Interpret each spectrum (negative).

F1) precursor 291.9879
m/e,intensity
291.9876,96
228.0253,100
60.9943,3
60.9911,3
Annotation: C8H4F6NO2S-; most likely C8H5F6NO2S as [M-H]-. No structure assigned. Class: Benzene and substituted derivatives. Eluted at 7.6 min.
Peak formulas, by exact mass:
  m/z 291.9876 C8H4F6NO2S- (precursor)
  m/z 228.0253 C8H4F6N- loss of O2S

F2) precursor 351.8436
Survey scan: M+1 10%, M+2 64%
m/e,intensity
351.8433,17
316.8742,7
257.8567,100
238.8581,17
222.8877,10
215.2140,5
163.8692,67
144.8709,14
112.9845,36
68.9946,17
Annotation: Reads as inorganic or metal-containing ion. Eluted at 1.1 min.

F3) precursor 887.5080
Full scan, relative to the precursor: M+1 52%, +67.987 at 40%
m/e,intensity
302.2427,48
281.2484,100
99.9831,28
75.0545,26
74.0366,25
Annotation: Ion formula C47H77NaO12P-; adduct and structure open. Another ion of the same compound would help confirm this. Eluted at 8.3 min.

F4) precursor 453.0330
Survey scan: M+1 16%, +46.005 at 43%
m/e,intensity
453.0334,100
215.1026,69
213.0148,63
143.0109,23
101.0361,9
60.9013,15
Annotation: By mass alone: 101.0361 C3H5N2O2-. Formula candidates: C11H15N6O10P2-, score 0.14. Eluted at 0.0 min.

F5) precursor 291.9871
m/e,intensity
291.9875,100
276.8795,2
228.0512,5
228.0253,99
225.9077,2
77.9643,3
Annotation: C8H4F6NO2S-; most likely C8H5F6NO2S as [M-H]-. No structure assigned. Eluted at 3.2 min.
Peak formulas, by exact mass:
  m/z 291.9875 C8H4F6NO2S- (precursor)
  m/z 228.0253 C8H4F6N- loss of O2S
Structure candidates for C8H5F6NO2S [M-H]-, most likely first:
  3,5-bis(trifluoromethyl)benzenesulfonamide, NS(=O)(=O)c1cc(C(F)(F)F)cc(C(F)(F)F)c1 (16%)
  2,5-bis(trifluoromethyl)benzenesulfonamide, NS(=O)(=O)c1cc(C(F)(F)F)ccc1C(F)(F)F (6%)
  2,4-bis(trifluoromethyl)benzenesulfonamide, NS(=O)(=O)c1ccc(C(F)(F)F)cc1C(F)(F)F (4%)
  something else (74%)

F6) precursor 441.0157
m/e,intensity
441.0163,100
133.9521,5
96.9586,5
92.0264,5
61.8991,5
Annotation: Reads as inorganic or metal-containing ion. Eluted at 0.6 min.

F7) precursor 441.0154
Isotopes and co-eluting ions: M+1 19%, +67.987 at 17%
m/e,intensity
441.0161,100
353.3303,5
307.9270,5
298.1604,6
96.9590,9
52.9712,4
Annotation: Reads as inorganic or metal-containing ion. Eluted at 2.6 min.

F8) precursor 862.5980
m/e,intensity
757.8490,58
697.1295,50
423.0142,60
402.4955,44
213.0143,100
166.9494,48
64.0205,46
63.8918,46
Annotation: Tentative composition C49H85NO9P-. The spectrum may be mixed. Eluted at 6.0 min.

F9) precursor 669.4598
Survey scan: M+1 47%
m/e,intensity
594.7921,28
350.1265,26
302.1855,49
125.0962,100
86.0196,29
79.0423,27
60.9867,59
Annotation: Tentative composition C37H65O10-. This scan alone may not settle the call. Some main peaks are unassigned, so the spectrum may be mixed. Eluted at 6.2 min.

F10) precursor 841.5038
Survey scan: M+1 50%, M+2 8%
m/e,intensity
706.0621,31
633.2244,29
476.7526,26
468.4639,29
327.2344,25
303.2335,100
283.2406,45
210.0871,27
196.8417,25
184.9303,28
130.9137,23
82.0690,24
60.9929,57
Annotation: Tentative composition C48H74O10P-. Eluted at 7.4 min.

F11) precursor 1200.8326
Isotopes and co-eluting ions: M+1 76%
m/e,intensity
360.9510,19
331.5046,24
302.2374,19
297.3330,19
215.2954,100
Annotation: Tentative composition C62H110N11O12-. Some main peaks are unassigned, so the spectrum may be mixed. Eluted at 1.0 min.

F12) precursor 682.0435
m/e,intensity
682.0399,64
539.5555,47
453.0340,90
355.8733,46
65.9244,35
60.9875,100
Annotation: Reads as inorganic or metal-containing ion. Eluted at 4.5 min.

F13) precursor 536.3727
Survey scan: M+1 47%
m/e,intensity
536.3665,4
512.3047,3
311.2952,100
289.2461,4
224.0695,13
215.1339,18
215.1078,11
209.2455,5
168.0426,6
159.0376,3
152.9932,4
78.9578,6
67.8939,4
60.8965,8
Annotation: Tentative composition C27H55NO7P-. Another ion of the same compound would help confirm this. Eluted at 6.0 min.

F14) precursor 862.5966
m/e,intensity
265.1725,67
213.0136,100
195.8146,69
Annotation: Tentative composition C49H85NO9P-. The spectrum may be mixed. Eluted at 5.2 min.

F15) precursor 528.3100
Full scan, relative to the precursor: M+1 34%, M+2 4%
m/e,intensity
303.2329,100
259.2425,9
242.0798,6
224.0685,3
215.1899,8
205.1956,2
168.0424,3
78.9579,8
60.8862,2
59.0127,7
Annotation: Tentative composition C27H47NO7P-. Another ion of the same compound would help confirm this. Eluted at 2.4 min.
Peak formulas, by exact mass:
  m/z 303.2329 C20H31O2-
  m/z 242.0798 C7H17NO6P-

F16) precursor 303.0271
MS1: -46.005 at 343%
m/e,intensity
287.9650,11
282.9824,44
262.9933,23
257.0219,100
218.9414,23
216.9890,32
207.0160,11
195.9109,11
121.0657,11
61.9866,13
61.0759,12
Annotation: Reads as inorganic or metal-containing ion. Eluted at 7.9 min.

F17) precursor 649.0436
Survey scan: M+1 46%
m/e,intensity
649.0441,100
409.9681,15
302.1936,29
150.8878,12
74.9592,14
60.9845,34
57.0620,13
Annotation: Reads as inorganic or metal-containing ion. Eluted at 7.0 min.

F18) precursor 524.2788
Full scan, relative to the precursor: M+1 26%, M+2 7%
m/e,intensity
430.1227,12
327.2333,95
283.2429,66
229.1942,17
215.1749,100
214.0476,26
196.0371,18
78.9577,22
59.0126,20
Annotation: Ion formula C27H43NO7P-; adduct and structure open. This scan alone may not settle the call. Eluted at 2.4 min.

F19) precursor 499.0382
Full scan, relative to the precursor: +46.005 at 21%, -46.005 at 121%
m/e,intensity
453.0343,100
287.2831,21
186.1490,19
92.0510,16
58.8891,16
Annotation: Neutral losses: CH2O2 to 453.0343. By mass alone: 92.0510 C6H6N-. Eluted at 3.0 min.

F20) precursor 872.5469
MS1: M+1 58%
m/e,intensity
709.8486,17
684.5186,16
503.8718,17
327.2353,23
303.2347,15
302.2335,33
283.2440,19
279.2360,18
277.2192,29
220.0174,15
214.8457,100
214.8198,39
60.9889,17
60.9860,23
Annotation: Tentative composition C49H79NO10P-. Some main peaks are unassigned, so the spectrum may be mixed. Eluted at 8.3 min.

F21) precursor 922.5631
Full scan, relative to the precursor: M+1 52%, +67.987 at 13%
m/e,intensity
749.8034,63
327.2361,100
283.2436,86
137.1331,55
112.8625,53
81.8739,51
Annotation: Tentative composition C53H81NO10P-. This scan alone may not settle the call. Eluted at 8.3 min.

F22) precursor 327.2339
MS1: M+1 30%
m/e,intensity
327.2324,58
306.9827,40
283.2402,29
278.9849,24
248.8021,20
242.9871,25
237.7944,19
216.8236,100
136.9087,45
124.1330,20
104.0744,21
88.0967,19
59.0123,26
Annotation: Ion formula C22H31O2-; adduct and structure open. May be an in-source fragment. Eluted at 2.3 min.

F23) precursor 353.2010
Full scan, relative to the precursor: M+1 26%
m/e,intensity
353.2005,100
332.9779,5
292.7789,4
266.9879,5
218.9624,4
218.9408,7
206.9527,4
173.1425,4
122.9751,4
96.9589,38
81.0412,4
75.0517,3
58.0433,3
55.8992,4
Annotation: Ion formula C16H33O6S-; adduct and structure open. Another ion of the same compound would help confirm this. Eluted at 3.7 min.

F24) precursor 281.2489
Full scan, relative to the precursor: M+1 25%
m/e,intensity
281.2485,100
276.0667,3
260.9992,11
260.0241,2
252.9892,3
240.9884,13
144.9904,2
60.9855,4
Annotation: Tentative composition C18H33O2-. Eluted at 3.3 min.

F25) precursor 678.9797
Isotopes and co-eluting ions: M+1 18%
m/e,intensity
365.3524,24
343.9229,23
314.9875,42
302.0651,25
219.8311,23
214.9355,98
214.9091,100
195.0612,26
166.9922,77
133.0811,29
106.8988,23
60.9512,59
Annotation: Reads as inorganic or metal-containing ion. Eluted at 2.7 min.

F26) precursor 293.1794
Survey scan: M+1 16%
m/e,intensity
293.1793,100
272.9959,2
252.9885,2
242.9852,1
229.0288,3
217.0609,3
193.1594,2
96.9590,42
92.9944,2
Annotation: C14H29O4S-; most likely C14H30O4S as [M-H]-. No structure assigned. Eluted at 5.3 min.

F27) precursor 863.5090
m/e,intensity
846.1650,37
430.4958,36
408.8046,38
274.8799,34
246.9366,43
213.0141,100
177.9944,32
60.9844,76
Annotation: Tentative composition C47H76O12P-. The spectrum may be mixed. Eluted at 4.2 min.

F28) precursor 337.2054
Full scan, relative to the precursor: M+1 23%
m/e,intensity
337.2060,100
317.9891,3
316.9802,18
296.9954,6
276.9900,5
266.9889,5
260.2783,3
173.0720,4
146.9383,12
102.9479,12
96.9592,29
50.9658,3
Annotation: Ion formula C16H33O5S-; adduct and structure open. Eluted at 6.0 min.

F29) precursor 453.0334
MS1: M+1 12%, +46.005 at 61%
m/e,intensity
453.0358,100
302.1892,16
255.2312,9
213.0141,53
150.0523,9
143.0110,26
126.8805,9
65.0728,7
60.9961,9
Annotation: No annotation. Eluted at 4.3 min.

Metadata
Organism or sample type: Mus musculus
Instrument: Thermo Q Exactive HF-X Orbitrap
Preparation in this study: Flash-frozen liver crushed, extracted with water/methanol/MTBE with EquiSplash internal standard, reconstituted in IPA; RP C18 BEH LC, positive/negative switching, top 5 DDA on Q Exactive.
Sample: method: reversed phase C18 lipidomics, positive/negative switching; strain: C57BL/6J; extract: water/methanol/MTBE liquid-liquid partition; genotype: p53 K316P mutant; material: liver
Dataset: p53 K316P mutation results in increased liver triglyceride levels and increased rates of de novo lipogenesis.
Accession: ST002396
